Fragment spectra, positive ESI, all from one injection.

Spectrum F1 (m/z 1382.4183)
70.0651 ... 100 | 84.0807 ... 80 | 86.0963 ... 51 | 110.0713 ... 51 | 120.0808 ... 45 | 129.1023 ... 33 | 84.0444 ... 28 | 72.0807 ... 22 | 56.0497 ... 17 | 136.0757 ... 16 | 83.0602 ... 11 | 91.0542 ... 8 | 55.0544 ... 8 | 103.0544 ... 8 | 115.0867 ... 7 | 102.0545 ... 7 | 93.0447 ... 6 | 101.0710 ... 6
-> Fragments with one fitting formula: 136.0757 C8H10NO+, 129.1023 C6H13N2O+, 120.0808 C8H10N+, 115.0867 C5H11N2O+, 110.0713 C5H8N3+, 103.0544 C8H7+, 102.0545 C4H8NO2+, 101.0710 C4H9N2O+, 93.0447 C5H5N2+, 91.0542 C7H7+, 86.0963 C5H12N+, 84.0807 C5H10N+, 84.0444 C4H6NO+, 83.0602 C4H7N2+, 72.0807 C4H10N+, 70.0651 C4H8N+, 56.0497 C3H6N+, 55.0544 C4H7+. Commonly read as 136.0757 (tyrosine immonium), 120.0808 (phenylalanine immonium), 110.0713 (histidine immonium), though other structures fit. It comes off at 314 s.

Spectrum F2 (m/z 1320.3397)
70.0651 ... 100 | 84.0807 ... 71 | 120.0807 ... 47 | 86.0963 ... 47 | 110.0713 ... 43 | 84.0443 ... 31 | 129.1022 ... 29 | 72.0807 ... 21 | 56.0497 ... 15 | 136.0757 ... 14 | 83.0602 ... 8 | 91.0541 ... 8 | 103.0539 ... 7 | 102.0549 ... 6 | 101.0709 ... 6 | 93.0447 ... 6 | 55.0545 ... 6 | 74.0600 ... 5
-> Fragments with one fitting formula: 136.0757 C8H10NO+, 129.1022 C6H13N2O+, 120.0807 C8H10N+, 110.0713 C5H8N3+, 103.0539 C8H7+, 102.0549 C4H8NO2+, 101.0709 C4H9N2O+, 93.0447 C5H5N2+, 91.0541 C7H7+, 86.0963 C5H12N+, 84.0807 C5H10N+, 84.0443 C4H6NO+, 83.0602 C4H7N2+, 74.0600 C3H8NO+, 72.0807 C4H10N+, 70.0651 C4H8N+, 56.0497 C3H6N+, 55.0545 C4H7+. Commonly read as 120.0807 (phenylalanine immonium), 110.0713 (histidine immonium), 86.0963 (leucine or isoleucine immonium), though other structures fit. It comes off at 314 s.

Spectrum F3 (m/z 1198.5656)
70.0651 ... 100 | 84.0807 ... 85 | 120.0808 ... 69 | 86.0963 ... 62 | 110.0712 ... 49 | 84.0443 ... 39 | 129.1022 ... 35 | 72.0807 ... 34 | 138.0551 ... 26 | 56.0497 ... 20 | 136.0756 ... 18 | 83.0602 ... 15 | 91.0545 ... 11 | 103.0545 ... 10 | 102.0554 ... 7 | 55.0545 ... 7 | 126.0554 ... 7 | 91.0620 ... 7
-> Fragments with one fitting formula: 138.0551 C7H8NO2+, 136.0756 C8H10NO+, 129.1022 C6H13N2O+, 126.0554 C6H8NO2+, 120.0808 C8H10N+, 110.0712 C5H8N3+, 103.0545 C8H7+, 102.0554 C4H8NO2+, 91.0545 C7H7+, 86.0963 C5H12N+, 84.0807 C5H10N+, 84.0443 C4H6NO+, 83.0602 C4H7N2+, 72.0807 C4H10N+, 70.0651 C4H8N+, 56.0497 C3H6N+, 55.0545 C4H7+. Commonly read as 136.0756 (tyrosine immonium), 120.0808 (phenylalanine immonium), 110.0712 (histidine immonium), though other structures fit. It comes off at 315 s.

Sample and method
Species: Mus musculus
Acquired on: Q Exactive
Material: blood serum
Extract: 70% methanol
Study: BAAT knockout mouse metabolome
Keywords: Mouse, bile acid, BAAT
